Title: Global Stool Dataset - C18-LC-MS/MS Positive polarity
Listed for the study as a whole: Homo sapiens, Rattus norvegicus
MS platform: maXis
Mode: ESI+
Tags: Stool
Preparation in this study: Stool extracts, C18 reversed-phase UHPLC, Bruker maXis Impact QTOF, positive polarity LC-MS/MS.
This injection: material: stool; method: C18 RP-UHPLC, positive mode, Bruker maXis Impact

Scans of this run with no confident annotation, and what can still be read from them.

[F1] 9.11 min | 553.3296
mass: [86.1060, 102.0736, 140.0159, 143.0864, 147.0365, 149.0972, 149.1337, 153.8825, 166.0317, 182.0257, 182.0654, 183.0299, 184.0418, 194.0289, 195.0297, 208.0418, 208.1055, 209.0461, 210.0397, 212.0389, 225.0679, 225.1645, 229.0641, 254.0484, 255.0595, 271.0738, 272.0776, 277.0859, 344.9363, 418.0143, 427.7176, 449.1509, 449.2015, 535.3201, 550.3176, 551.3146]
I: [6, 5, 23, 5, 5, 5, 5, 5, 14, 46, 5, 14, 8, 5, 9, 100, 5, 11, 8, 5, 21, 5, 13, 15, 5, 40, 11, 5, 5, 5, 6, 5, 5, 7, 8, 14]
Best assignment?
Ion formula probably C29H49N2O6S+.
Peak formulas, by exact mass: 140.0159 C6H6NOS+ | 166.0317 C8H8NOS+ | 182.0257 C8H8NO2S+ | 182.0654 C5H12NO6+ | 184.0418 C8H10NO2S+ | 208.0418 C10H10NO2S+ | 210.0397 C9H8NO5+ | 225.0679 C10H13N2O2S+ | 225.1645 C17H21+ | 254.0484 C11H12NO4S+ | 535.3201 C29H47N2O5S+ loss of H2O

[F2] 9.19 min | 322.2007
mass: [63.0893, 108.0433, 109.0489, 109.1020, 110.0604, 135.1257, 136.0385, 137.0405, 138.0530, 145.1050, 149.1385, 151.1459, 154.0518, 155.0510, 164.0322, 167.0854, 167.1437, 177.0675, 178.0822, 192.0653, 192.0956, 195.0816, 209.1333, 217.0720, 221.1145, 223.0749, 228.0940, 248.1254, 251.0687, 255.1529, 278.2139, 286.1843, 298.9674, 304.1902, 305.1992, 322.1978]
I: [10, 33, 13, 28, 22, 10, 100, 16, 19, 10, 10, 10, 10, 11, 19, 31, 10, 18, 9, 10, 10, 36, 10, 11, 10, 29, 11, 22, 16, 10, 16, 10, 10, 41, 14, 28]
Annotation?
Ion formula C18H28NO4+; adduct and structure open.

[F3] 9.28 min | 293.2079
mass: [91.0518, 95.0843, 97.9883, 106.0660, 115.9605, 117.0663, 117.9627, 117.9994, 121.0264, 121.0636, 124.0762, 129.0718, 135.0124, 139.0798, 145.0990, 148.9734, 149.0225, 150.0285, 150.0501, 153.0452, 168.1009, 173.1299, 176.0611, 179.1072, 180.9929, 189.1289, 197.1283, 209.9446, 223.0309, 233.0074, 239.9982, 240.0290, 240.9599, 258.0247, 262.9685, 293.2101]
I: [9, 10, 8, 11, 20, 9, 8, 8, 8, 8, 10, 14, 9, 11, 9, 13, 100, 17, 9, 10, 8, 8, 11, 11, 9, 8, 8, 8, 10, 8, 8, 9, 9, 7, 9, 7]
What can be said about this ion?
Unassigned.

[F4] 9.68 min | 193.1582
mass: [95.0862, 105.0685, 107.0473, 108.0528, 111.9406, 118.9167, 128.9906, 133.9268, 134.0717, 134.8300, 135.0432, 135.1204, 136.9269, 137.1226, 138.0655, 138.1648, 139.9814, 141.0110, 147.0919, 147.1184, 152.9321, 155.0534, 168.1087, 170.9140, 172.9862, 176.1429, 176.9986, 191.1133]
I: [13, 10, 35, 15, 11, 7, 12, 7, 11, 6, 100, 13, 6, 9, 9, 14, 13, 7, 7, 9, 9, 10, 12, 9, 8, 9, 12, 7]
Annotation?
Small ions: 95.0862 C7H11+.

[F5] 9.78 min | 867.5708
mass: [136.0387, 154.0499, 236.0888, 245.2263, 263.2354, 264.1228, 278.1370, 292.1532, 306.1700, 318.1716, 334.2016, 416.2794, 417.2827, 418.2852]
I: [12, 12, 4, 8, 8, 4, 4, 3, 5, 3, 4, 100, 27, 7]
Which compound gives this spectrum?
Ion formula probably C50H79N2O10+. Class: Benzene and substituted derivatives. This ion alone may not settle the call.
Peak formulas, by exact mass: 136.0387 C7H6NO2+ | 154.0499 C7H8NO3+ | 245.2263 C18H29+ | 263.2354 C18H31O+ | 306.1700 C17H24NO4+ | 334.2016 C19H28NO4+ | 416.2794 C25H38NO4+

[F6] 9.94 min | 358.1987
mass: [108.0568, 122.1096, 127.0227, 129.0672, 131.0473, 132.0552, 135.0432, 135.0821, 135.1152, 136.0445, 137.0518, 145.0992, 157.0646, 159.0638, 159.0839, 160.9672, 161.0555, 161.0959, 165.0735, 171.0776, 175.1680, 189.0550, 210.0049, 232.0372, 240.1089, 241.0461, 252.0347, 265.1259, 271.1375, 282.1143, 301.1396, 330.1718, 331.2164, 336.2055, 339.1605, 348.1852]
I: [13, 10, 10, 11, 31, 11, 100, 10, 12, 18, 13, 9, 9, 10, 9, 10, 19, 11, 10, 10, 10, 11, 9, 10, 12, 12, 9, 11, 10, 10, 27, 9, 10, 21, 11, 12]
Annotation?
[M+Na]+ of C19H29NO4; a weak lead is 5-(dodecanoylamino)-2-hydroxybenzoic acid, CCCCCCCCCCCC(=O)Nc1ccc(O)c(C(=O)O)c1 or something close to it. Class: Benzene and substituted derivatives. This ion alone may not settle the call.
Peak formulas, by exact mass: 108.0568 C7H8O+• | 131.0473 C7H8NaO+ | 135.0432 C8H7O2+ | 157.0646 C11H9O+ | 159.0638 C7H11O4+ | 161.0959 C11H13O+ | 171.0776 C10H12NaO+ | 175.1680 C10H23O2+ | 189.0550 C11H9O3+ | 301.1396 C16H22NaO4+ loss of C3H7N

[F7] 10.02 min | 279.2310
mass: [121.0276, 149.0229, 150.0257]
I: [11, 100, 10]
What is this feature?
Ion formula probably C18H31O2+. Possibly formed in the source. Much of the strong signal is not assigned to this ion.

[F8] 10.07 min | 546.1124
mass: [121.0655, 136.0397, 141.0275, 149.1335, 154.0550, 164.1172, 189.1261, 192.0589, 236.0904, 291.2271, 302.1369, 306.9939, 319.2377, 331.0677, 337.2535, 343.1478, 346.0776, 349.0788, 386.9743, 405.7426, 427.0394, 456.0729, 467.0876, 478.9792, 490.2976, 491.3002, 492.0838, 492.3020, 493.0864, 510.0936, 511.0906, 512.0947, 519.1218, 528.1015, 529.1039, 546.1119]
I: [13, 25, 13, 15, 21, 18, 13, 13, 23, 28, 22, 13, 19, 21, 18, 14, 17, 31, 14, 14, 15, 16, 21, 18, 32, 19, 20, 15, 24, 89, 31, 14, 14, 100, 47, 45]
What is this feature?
Precursor loses H2O to 528.1015. Small ions: 164.1172 C9H14N3+.
